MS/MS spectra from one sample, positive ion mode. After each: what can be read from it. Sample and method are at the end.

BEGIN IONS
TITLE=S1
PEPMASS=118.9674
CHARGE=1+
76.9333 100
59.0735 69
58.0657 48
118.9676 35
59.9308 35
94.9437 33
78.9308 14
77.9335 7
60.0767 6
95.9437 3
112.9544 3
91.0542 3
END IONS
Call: Likely inorganic or metal-containing ion. RT 8.5 min.

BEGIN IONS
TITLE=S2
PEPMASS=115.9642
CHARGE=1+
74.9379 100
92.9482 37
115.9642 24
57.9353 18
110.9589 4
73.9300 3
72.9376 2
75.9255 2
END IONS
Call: Likely inorganic or metal-containing ion. RT 8.5 min.

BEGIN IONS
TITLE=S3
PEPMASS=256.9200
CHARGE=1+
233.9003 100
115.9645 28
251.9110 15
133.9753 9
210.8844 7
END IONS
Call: Likely inorganic or metal-containing ion. RT 8.5 min.

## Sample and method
Species: Mus musculus
Acquired on: Q Exactive
Sex: female
Method: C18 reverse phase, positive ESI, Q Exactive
Extract: methanol-water (1:1)
Material: uterus
Title: ABX 3D Mouse Plates 17-21
Keywords: Antibiotics, mouse models
